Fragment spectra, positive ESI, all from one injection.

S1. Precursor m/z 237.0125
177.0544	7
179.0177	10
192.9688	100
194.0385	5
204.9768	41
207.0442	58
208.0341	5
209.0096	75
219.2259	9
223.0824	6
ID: Likely inorganic or metal-containing ion. This scan alone may not settle the call. Eluted at 12.1 min.

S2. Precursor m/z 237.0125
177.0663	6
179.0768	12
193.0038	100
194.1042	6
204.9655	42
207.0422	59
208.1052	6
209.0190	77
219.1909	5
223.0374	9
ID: Likely inorganic or metal-containing ion. This scan alone may not settle the call. Eluted at 12.1 min.

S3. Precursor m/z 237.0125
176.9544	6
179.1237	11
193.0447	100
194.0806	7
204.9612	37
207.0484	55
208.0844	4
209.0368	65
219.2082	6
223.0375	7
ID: Likely inorganic or metal-containing ion. This scan alone may not settle the call. Eluted at 12.1 min.

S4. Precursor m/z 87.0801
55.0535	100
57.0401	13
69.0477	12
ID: C5H11O+; most likely C5H10O as [M+H]+. No structure assigned. Likely class: Organooxygen compounds. This scan alone may not settle the call. Eluted at 12.2 min.
Possible structures for C5H10O [M+H]+ (probability): 6% Pentanal, CCCCC=O; 5% 2-Pentanone, CCCC(C)=O; 4% Isovaleraldehyde, CC(C)CC=O; 85% none of these
Annotated peaks: 55.0535: C4H7+ (CH4O lost)

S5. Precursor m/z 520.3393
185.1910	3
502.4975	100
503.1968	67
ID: Ion formula probably C26H51NO7P+. This scan alone may not settle the call. Some main peaks are unassigned, so the spectrum may be mixed. Eluted at 12.2 min.

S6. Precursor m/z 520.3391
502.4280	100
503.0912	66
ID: Ion formula probably C26H51NO7P+. This scan alone may not settle the call. Some main peaks are unassigned, so the spectrum may be mixed. Eluted at 12.2 min.

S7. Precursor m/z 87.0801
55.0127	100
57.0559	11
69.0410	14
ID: Ion formula C5H11O+; adduct and structure open. This scan alone may not settle the call. Some main peaks are unassigned, so the spectrum may be mixed. Eluted at 12.2 min.

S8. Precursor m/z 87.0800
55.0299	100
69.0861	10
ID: Ion formula probably C5H11O+. Some main peaks are unassigned, so the spectrum may be mixed. Eluted at 12.3 min.

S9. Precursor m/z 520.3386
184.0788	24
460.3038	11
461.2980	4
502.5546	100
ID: Ion formula probably C26H51NO7P+. Some main peaks are unassigned, so the spectrum may be mixed. Eluted at 12.3 min.

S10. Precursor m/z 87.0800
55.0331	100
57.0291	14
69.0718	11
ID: Ion formula probably C5H11O+. This scan alone may not settle the call. Some main peaks are unassigned, so the spectrum may be mixed. Eluted at 12.4 min.

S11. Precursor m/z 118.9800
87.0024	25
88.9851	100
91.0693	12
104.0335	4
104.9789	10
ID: Likely inorganic or metal-containing ion. This scan alone may not settle the call. Eluted at 12.6 min.

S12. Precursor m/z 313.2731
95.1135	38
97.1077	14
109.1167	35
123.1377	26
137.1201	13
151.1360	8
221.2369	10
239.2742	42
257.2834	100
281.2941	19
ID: Ion formula probably C19H37O3+. Some main peaks are unassigned, so the spectrum may be mixed. Eluted at 12.7 min.

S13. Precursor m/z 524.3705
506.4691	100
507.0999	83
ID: Ion formula probably C26H55NO7P+. Some main peaks are unassigned, so the spectrum may be mixed. Eluted at 12.7 min.

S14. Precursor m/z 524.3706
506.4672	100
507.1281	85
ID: Ion formula probably C26H55NO7P+. Some main peaks are unassigned, so the spectrum may be mixed. Eluted at 12.8 min.

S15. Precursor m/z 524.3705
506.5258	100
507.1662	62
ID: Ion formula probably C26H55NO7P+. Some main peaks are unassigned, so the spectrum may be mixed. Eluted at 12.8 min.

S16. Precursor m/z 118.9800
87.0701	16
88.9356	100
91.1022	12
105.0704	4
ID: Likely inorganic or metal-containing ion. This scan alone may not settle the call. Eluted at 12.8 min.

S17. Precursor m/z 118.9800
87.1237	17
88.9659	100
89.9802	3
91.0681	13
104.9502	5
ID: Likely inorganic or metal-containing ion. This scan alone may not settle the call. Eluted at 12.8 min.

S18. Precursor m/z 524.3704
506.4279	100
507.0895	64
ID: Ion formula probably C26H55NO7P+. This scan alone may not settle the call. Some main peaks are unassigned, so the spectrum may be mixed. Eluted at 12.8 min.

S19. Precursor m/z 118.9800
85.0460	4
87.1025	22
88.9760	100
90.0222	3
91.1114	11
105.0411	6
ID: Likely inorganic or metal-containing ion. This scan alone may not settle the call. Eluted at 12.8 min.

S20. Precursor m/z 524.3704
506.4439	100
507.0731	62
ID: Ion formula probably C26H55NO7P+. This scan alone may not settle the call. Some main peaks are unassigned, so the spectrum may be mixed. Eluted at 12.9 min.

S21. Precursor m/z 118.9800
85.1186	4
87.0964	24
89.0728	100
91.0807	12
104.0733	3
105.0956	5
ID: Likely inorganic or metal-containing ion. This scan alone may not settle the call. Eluted at 12.9 min.

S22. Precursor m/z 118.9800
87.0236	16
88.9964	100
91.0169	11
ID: Likely inorganic or metal-containing ion. This scan alone may not settle the call. Eluted at 12.9 min.

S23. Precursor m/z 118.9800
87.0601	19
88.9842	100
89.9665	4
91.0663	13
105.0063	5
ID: Likely inorganic or metal-containing ion. This scan alone may not settle the call. Eluted at 13.0 min.

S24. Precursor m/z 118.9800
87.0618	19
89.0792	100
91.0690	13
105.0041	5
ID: Likely inorganic or metal-containing ion. This scan alone may not settle the call. Eluted at 13.0 min.

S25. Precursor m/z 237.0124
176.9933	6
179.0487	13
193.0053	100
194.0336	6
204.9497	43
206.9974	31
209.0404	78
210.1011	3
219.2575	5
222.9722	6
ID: Likely inorganic or metal-containing ion. This scan alone may not settle the call. Eluted at 13.0 min.

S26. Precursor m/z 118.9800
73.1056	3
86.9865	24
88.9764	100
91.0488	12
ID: Likely inorganic or metal-containing ion. Eluted at 13.0 min.

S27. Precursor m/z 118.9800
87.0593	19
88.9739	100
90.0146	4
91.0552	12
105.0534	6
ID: Likely inorganic or metal-containing ion. This scan alone may not settle the call. Eluted at 13.0 min.

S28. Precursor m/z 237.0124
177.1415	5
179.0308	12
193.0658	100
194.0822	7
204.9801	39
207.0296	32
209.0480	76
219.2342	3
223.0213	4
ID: Likely inorganic or metal-containing ion. This scan alone may not settle the call. Eluted at 13.0 min.

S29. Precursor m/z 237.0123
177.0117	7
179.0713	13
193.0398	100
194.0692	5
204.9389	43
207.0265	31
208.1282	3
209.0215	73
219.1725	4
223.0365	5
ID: Likely inorganic or metal-containing ion. This scan alone may not settle the call. Eluted at 13.1 min.

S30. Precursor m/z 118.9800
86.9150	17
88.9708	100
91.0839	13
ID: Likely inorganic or metal-containing ion. This scan alone may not settle the call. Eluted at 13.1 min.

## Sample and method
Organism: Homo sapiens
MS platform: LTQ Orbitrap Velos (Thermo Scientific)
Material: maternal plasma
Title: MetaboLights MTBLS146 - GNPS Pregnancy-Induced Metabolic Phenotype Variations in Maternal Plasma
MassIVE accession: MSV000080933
